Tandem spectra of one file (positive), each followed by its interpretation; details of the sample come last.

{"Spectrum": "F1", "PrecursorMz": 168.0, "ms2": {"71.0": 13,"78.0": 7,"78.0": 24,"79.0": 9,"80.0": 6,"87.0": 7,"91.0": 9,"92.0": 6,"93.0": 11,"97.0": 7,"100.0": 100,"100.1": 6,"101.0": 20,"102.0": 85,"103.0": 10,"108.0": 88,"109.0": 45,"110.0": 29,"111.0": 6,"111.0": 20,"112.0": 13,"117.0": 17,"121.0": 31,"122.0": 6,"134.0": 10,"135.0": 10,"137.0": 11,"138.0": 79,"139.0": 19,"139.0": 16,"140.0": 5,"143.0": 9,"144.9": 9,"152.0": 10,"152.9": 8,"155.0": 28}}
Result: Likely magnesium adduct ion: MgC5H8N2OS+. It comes off at 130 s.

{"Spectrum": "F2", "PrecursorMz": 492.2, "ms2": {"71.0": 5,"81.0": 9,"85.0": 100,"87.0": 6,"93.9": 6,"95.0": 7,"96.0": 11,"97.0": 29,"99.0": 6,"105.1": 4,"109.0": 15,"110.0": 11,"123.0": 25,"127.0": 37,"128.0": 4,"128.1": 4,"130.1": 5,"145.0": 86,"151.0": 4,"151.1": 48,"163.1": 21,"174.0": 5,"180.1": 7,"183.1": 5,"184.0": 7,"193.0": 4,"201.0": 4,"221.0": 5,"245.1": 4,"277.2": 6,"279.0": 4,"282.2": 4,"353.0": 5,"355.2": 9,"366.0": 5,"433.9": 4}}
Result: Likely C=CCc1ccc(OC2OC(COC3OC(CO)C(O)C(O)C3O)C(O)C(O)C2O)c(O)c1 or a close isomer (C21H30O12, [M+NH4]+). Likely class: Organooxygen compounds. It comes off at 138 s.

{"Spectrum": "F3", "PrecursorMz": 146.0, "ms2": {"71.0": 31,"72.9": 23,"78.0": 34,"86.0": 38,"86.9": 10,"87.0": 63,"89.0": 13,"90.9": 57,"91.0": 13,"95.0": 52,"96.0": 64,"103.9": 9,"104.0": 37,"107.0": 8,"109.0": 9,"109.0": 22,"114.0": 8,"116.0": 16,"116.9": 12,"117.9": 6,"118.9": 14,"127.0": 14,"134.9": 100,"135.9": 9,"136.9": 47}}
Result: Reads as inorganic or metal-containing ion. A better scan would help confirm this. It comes off at 139 s.

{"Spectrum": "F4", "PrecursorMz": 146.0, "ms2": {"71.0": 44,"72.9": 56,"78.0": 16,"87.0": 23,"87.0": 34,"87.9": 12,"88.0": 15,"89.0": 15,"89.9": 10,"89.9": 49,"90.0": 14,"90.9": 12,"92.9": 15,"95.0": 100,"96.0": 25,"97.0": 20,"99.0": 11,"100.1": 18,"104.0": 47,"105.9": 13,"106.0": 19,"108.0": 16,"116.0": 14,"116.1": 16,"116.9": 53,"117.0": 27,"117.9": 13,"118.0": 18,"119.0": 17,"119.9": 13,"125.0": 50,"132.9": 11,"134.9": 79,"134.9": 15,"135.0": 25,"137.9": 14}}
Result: Reads as inorganic or metal-containing ion. A better scan would help confirm this. It comes off at 140 s.

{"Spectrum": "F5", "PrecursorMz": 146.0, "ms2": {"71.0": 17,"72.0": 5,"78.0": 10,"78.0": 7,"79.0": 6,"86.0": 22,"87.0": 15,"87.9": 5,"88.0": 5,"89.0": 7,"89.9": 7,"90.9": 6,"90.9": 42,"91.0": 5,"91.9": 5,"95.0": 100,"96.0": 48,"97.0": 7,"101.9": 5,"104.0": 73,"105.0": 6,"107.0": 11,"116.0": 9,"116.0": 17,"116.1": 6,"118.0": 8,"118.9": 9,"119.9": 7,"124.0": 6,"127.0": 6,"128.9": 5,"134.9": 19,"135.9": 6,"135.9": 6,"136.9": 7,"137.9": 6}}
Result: Reads as inorganic or metal-containing ion. A better scan would help confirm this. It comes off at 141 s.

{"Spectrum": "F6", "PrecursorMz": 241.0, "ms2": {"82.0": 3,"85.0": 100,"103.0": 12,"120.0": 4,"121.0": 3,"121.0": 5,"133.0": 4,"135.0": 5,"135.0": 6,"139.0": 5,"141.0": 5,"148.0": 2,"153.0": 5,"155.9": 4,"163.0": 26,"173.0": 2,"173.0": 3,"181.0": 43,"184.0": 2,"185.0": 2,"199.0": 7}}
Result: Reads as inorganic or metal-containing ion. It comes off at 142 s.

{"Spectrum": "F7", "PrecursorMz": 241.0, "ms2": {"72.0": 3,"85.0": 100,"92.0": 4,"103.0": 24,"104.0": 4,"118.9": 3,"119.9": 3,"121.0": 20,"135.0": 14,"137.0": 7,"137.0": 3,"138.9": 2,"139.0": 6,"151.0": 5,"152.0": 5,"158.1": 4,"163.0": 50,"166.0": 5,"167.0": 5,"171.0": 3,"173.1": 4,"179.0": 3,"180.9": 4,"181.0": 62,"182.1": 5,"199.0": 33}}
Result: Reads as inorganic or metal-containing ion. It comes off at 143 s.

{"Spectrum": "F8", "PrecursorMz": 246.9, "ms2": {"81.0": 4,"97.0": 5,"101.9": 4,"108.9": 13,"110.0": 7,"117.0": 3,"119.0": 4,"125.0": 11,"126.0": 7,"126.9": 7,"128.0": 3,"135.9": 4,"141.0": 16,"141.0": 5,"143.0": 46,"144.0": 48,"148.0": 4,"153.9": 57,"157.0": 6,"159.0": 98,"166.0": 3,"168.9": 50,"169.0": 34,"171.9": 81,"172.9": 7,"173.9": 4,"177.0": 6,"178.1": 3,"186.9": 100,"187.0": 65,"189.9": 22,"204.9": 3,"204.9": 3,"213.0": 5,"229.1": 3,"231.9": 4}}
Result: Reads as inorganic or metal-containing ion. A better scan would help confirm this. It comes off at 144 s.

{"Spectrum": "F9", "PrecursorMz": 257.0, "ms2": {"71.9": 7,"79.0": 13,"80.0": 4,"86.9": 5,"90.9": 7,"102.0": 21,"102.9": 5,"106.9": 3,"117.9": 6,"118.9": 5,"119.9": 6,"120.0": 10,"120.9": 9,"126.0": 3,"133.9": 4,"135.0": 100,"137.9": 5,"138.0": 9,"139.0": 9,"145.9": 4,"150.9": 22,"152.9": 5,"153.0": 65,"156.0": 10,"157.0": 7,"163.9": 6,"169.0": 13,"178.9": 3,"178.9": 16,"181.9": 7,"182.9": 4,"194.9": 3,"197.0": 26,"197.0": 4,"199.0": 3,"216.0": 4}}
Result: Reads as inorganic or metal-containing ion. It comes off at 144 s.

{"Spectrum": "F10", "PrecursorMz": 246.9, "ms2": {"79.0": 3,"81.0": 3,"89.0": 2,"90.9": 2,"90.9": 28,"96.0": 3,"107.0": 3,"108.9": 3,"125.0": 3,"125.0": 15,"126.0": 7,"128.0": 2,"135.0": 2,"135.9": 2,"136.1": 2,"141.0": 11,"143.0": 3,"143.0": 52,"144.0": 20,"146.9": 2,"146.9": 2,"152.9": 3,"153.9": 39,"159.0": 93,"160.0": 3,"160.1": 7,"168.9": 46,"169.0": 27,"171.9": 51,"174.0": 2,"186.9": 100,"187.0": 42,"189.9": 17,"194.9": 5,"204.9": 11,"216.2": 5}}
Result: Reads as inorganic or metal-containing ion. A better scan would help confirm this. It comes off at 147 s.

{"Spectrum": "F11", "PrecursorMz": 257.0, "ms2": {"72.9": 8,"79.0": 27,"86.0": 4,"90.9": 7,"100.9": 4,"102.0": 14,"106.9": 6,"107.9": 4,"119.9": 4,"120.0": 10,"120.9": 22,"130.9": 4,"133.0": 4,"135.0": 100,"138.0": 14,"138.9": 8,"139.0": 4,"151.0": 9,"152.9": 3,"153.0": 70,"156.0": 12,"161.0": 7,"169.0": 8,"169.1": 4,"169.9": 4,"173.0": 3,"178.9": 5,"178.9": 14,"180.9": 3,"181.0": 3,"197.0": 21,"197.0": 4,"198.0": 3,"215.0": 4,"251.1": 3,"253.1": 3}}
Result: Reads as inorganic or metal-containing ion. It comes off at 147 s.

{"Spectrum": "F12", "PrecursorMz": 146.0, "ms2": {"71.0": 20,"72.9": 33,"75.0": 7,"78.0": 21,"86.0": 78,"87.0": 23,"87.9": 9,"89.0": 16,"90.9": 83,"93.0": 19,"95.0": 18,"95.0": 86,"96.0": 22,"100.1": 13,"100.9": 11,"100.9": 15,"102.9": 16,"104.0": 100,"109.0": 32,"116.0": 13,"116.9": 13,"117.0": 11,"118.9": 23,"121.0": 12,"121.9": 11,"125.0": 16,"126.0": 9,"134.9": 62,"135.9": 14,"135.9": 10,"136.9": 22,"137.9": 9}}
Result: Reads as inorganic or metal-containing ion. A better scan would help confirm this. It comes off at 154 s.

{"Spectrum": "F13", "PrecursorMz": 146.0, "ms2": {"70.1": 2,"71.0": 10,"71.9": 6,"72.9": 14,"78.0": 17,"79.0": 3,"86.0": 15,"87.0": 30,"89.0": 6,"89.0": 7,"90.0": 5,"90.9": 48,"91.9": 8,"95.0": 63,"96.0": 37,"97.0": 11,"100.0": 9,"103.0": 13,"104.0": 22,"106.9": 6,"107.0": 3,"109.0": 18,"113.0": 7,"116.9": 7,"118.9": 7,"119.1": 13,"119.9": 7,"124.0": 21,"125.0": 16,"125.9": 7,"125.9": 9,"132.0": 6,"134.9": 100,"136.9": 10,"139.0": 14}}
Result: Reads as inorganic or metal-containing ion. A better scan would help confirm this. It comes off at 156 s.

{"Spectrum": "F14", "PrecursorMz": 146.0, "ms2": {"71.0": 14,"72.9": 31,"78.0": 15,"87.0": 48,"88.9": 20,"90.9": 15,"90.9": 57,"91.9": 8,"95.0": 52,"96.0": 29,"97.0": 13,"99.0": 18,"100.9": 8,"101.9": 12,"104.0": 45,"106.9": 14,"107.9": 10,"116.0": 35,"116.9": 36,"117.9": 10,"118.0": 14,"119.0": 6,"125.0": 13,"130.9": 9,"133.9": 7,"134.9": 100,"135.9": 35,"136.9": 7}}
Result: Reads as inorganic or metal-containing ion. A better scan would help confirm this. It comes off at 157 s.

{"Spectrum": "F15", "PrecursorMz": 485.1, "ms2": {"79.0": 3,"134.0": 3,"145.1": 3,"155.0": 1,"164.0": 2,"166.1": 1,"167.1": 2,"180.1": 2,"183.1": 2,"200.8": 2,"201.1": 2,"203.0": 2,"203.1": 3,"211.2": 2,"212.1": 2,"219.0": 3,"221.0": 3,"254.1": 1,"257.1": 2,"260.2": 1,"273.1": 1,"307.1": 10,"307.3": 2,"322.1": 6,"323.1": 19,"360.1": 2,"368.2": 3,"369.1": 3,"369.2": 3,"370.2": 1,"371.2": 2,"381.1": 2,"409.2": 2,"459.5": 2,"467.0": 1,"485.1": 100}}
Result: Best ion formula, uncertain: C23H26NaO10+. It comes off at 165 s.

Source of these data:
Acquired on: Maxis II HD Bruker q-TOF
Study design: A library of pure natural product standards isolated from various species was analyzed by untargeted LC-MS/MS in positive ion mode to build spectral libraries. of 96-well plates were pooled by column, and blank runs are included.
Run type: standard
Data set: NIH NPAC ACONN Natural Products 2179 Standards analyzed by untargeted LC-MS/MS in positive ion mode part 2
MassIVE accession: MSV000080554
